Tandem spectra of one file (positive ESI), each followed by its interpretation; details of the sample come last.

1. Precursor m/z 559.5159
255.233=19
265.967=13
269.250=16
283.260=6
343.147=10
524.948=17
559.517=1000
The ion is C34H68N2NaO2+. Another ion of the same compound would help confirm this. RT 12.9 min.

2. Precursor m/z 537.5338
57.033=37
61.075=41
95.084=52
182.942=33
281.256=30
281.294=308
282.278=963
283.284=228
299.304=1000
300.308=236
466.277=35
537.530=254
Likely formula C34H68N2O2 ([M+H]+, ion C34H69N2O2+). This scan alone may not settle the call. Estimated probability 0.93. RT 12.9 min.
Structure candidates for C34H68N2O2 [M+H]+, most likely first: N-[2-(hexadecanoylamino)ethyl]hexadecanamide, CCCCCCCCCCCCCCCC(=O)NCCNC(=O)CCCCCCCCCCCCCCC, p=0.45; something else, p=0.55
Peak formulas, by exact mass: 537.530 = precursor; 299.304 = C18H39N2O+; 282.278 = C18H36NO+; 281.294 = C18H37N2+

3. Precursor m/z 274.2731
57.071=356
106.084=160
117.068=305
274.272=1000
Ion formula probably C16H36NO2+. RT 13.1 min.

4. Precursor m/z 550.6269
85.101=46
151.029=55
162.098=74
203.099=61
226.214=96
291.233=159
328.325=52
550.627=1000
Ion formula probably C38H80N+. This scan alone may not settle the call. RT 12.6 min.

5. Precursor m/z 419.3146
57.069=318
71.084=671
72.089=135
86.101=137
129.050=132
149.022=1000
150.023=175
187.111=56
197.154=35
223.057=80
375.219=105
The ion is C26H43O4+. This scan alone may not settle the call. Some main peaks are unassigned, so the spectrum may be mixed. RT 12.9 min.

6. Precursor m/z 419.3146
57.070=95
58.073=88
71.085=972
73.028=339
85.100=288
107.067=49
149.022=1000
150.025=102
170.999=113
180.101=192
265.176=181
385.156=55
Likely formula C26H42O4 ([M+H]+, ion C26H43O4+). Class: Benzene and substituted derivatives. This scan alone may not settle the call. Estimated probability 0.88. RT 13.3 min.
Structure candidates for C26H42O4 [M+H]+, most likely first: Bis(3,5,5-trimethylhexyl) phthalate, CC(CCOC(=O)c1ccccc1C(=O)OCCC(C)CC(C)(C)C)CC(C)(C)C, p=0.12; Diisononyl phthalate, CC(C)CCCCCCOC(=O)c1ccccc1C(=O)OCCCCCCC(C)C, p=0.11; CC(C)CCCCCCCOC(=O)c1ccccc1C(=O)OCCCCCC(C)C, p=0.03; something else, p=0.74
Peak formulas, by exact mass: 85.100 = C6H13+; 73.028 = C3H5O2+; 71.085 = C5H11+; 57.070 = C4H9+

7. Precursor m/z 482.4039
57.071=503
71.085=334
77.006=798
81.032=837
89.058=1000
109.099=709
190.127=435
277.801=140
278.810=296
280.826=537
Ion formula probably C25H56NO7+. This scan alone may not settle the call. Some main peaks are unassigned, so the spectrum may be mixed. RT 12.5 min.

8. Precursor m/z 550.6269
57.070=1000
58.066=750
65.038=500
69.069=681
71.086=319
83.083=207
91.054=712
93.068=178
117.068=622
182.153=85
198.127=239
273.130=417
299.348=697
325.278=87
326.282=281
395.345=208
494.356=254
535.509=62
Ion formula probably C38H80N+. RT 13.4 min.

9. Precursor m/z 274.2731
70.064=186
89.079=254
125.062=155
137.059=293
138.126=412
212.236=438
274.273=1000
The ion is C16H36NO2+. This scan alone may not settle the call. RT 12.3 min.

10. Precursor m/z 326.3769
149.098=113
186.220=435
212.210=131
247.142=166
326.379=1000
Ion formula probably C22H48N+. RT 13.2 min.

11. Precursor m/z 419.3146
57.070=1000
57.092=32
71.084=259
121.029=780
Tentatively Diisononyl phthalate, CC(C)CCCCCCOC(=O)c1ccccc1C(=O)OCCCCCCC(C)C or a related isomer (C26H42O4, [M+H]+). Estimated probability 0.53. RT 12.2 min.
Structure candidates for C26H42O4 [M+H]+, most likely first: Diisononyl phthalate, CC(C)CCCCCCOC(=O)c1ccccc1C(=O)OCCCCCCC(C)C, p=0.37; methyl 3-(4-hexadecoxyphenyl)-3-oxopropanoate, CCCCCCCCCCCCCCCCOc1ccc(C(=O)CC(=O)OC)cc1, p=0.04; Bis(3,5,5-trimethylhexyl) phthalate, CC(CCOC(=O)c1ccccc1C(=O)OCCC(C)CC(C)(C)C)CC(C)(C)C, p=0.03; something else, p=0.56
Peak formulas, by exact mass: 121.029 = C7H5O2+; 57.070 = C4H9+

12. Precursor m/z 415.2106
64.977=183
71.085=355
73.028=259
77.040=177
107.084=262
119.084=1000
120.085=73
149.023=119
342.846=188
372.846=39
Ion formula probably C24H31O6+. Some main peaks are unassigned, so the spectrum may be mixed. RT 13.1 min.

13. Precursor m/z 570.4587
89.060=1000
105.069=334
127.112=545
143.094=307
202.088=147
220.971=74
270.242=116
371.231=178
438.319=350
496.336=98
By mass alone: 127.112 C8H15O+, 89.060 C4H9O2+. Commonly read as 89.060 (polyethylene glycol unit), though other structures fit. No confident formula. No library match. RT 12.3 min.

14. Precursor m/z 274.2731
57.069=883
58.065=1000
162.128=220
Likely formula C16H35NO2 ([M+H]+, ion C16H36NO2+). RT 12.2 min.

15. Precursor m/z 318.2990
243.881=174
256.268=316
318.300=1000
Ion formula probably C18H40NO3+. This scan alone may not settle the call. RT 13.4 min.

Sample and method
Species: Tunicata
MS platform: 6545 Q-TOF LC/MS
Preparation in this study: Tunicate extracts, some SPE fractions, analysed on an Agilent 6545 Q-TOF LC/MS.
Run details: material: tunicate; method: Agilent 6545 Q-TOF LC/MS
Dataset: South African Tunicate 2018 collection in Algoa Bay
